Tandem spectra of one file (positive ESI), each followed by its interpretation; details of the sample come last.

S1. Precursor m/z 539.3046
Vs, > 60 %: 229.154 [C11H21N2O3+] 326.204. M, 5–25 %: 86.097 [C5H12N+] 110.069 [C5H8N3+] 116.072 [C5H10NO2+] 120.080 [C8H10N+] 129.103 [C6H13N2O+] 169.131 183.149 [C10H19N2O+] 186.110 195.111 211.143 [C11H19N2O2+] 230.157 244.160 266.162 [C11H24NO6+] 327.209 342.172 537.277.
-> Likely formula C26H42N4O8 ([M+H]+, ion C26H43N4O8+). A better scan would help confirm this. Retention time: 4.1 min.

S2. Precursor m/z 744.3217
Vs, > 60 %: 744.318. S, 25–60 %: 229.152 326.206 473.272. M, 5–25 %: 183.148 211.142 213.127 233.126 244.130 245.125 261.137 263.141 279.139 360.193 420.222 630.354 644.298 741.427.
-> Likely formula C37H47N5O10 ([M+Na]+, ion C37H47N5NaO10+). Another ion of the same compound would help confirm this. Retention time: 4.2 min.

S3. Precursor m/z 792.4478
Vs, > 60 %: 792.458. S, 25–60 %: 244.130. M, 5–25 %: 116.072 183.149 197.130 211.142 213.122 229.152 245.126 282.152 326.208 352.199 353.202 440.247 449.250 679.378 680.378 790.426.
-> By mass alone: 116.072 C5H10NO2+. Retention time: 4.3 min.

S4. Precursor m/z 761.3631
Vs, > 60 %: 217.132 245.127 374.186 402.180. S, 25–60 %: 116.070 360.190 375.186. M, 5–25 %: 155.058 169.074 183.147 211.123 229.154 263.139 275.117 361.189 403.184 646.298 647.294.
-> By mass alone: 116.070 C5H10NO2+. Retention time: 4.5 min.

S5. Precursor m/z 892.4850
Vs, > 60 %: 892.485 [precursor]. M, 5–25 %: 110.071 [C5H8N3+] 229.154 266.216 412.192 455.187 481.212 592.237 609.274 610.274 618.361 619.356 875.461 [C40H63N10O12+ loss of NH3]. W, ≤ 5 %: 179.093 257.123 266.124 335.144 464.192.
-> Tentative composition C40H66N11O12+. Retention time: 4.9 min.
Ranked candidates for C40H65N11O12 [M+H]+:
CCCCCCCCCCCC(=O)NC(C(=O)NCC(=O)NC(C)C(=O)NC1COC(=O)C(CCC(N)=O)NC(=O)C(CCC(N)=O)NC(=O)C(Cc2cnc[nH]2)NC1=O)C(C)O 0.15
CC(C)CCCCCCCCC(=O)NC(C(=O)NCC(=O)NC(C)C(=O)NC1COC(=O)C(CCC(N)=O)NC(=O)C(CCC(N)=O)NC(=O)C(Cc2cnc[nH]2)NC1=O)C(C)O 0.12
Kurstakin 3, CC(C)CCCCCCCCC(=O)NC(C(=O)NCC(=O)NC(C)C(=O)NC1COC(=O)C(CCC(N)=O)NC(=O)C(CCC(N)=O)NC(=O)C(Cc2ncc[nH]2)NC1=O)C(C)O 0.05
Kurstakin 2, CCCCCCCCCCCC(=O)NC(C(=O)NCC(=O)NC(C)C(=O)NC1COC(=O)C(CCC(N)=O)NC(=O)C(CCC(N)=O)NC(=O)C(Cc2ncc[nH]2)NC1=O)C(C)O 0.04
other 0.64

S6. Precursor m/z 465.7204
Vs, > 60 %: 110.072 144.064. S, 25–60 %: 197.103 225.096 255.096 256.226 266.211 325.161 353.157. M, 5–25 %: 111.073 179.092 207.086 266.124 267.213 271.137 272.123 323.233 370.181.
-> Unknown. Retention time: 4.9 min.

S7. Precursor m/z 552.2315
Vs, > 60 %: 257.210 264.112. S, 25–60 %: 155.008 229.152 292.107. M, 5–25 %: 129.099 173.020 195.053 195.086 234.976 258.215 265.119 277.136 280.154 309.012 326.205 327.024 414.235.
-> No confident match or formula. Retention time: 5.0 min.

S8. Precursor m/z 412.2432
Vs, > 60 %: 271.225 [C16H31O3+]. M, 5–25 %: 81.070 [C6H9+] 96.095 101.074 123.119 [C9H15+] 149.062 167.129 196.098 [C10H14NO3+] 211.148 215.199 [C13H27O2+] 233.207 240.233 [C15H30NO+] 265.167 266.120 272.230 278.014 323.225 367.186 [C16H32O7P+ loss of C2H7N].
-> Probably LPE 13:0, C18H38NO7P, as [M+H]+. Retention time: 5.4 min.

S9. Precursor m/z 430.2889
Vs, > 60 %: 147.075 [C5H11N2O3+] 266.209. S, 25–60 %: 90.057 [C3H8NO2+] 133.062 [C4H9N2O3+] 141.068 [C11H9+] 240.059 256.231 279.207 [C16H27N2O2+] 295.234. M, 5–25 %: 107.086 [C8H11+] 113.074 140.069 [C7H10NO2+] 148.084 185.071 [C11H9N2O+] 203.110 267.215 323.230 374.232 [C17H32N3O6+ loss of C4H8].
-> Likely formula C21H39N3O6 ([M+H]+, ion C21H40N3O6+). A better scan would help confirm this. Retention time: 5.7 min.
Ranked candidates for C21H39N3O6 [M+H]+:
CCCCCCCCCCCC(=O)NC(C(=O)NCC(=O)NC(C)C(=O)O)C(C)O (in silico) 0.13
other 0.87

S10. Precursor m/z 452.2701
Vs, > 60 %: 381.236 452.273 [precursor]. M, 5–25 %: 95.082 144.121 227.049 264.132 [C11H19N3NaO3+] 303.117 336.016 337.208 [C16H30N2NaO4+] 341.188 354.762 358.023 363.225 382.240 408.236 [C20H35NNaO6+ loss of CH4N2] 408.244 [C19H35N3NaO5+ loss of C2H4O] 408.259 434.274.
-> Tentative composition C21H39N3NaO6+. A better scan would help confirm this. Retention time: 5.7 min.

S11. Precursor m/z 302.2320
Vs, > 60 %: 102.056 [C4H8NO2+] 120.064 [C4H10NO3+]. S, 25–60 %: 109.101 [C8H13+] 284.221 [C16H30NO3+ loss of H2O]. M, 5–25 %: 79.055 [C6H7+] 83.049 [C5H7O+] 84.041 85.102 [C6H13+] 87.042 95.084 [C7H11+] 96.083 103.060 120.085 149.069 151.048 183.085 238.215 [C15H28NO+ loss of CH2O2 + H2O] 285.223.
-> [M+H]+ of C16H31NO4; a weak lead is Thr-C12:0, CCCCCCCCCCCC(=O)NC(C(=O)O)C(C)O or something close to it. Retention time: 5.9 min.
Ranked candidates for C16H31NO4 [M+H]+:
Thr-C12:0, CCCCCCCCCCCC(=O)NC(C(=O)O)C(C)O 0.19
other 0.81

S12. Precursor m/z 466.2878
Vs, > 60 %: 395.250 466.287 [precursor]. M, 5–25 %: 164.926 208.135 [C12H18NO2+] 257.051 271.225 [C16H31O3+] 285.098 308.119 [C12H19N3NaO5+] 323.202 346.183 349.251 [C20H33N2O3+] 351.221 371.174 396.255 422.259 [C20H37N3NaO5+ loss of C2H4O] 422.995 428.261 449.271.
-> Likely formula C22H41N3O6 ([M+Na]+, ion C22H41N3NaO6+). A better scan would help confirm this. Retention time: 6.0 min.

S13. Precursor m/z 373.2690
Vs, > 60 %: 109.101 [C8H13+] 159.075 [C6H11N2O3+] 280.227 [C17H30NO2+ loss of C2H7NO3] 355.256 [C19H35N2O4+ loss of H2O]. S, 25–60 %: 177.085 252.232 [C16H30NO+] 254.211 [C15H28NO2+] 270.243 [C16H32NO2+] 356.263. M, 5–25 %: 95.084 [C7H11+] 102.056 [C4H8NO2+] 113.074 160.076 179.177 197.193 253.233 298.236 [C17H32NO3+ loss of C2H5NO2] 371.278.
-> Tentative composition C19H37N2O5+. Retention time: 6.0 min.

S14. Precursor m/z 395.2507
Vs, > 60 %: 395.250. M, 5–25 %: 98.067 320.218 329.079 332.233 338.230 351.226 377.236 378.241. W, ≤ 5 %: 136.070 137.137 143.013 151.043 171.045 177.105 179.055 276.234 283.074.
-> Tentative composition C19H36N2NaO5+. Another ion of the same compound would help confirm this. Retention time: 6.0 min.

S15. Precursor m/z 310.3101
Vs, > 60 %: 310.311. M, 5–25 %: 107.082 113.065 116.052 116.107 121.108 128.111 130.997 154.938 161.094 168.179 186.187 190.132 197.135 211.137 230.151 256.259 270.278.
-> Tentative composition C20H40NO+. Retention time: 9.2 min.

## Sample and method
Source given for the study: environmental samples
Acquired on: maXis
Preparation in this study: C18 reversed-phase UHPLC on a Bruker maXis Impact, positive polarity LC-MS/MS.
Sample metadata: material: bacterial isolate; setting: cave
Title: Cave Bacteria Metabolic Profiling
Tags: Cave Bacteria
Repository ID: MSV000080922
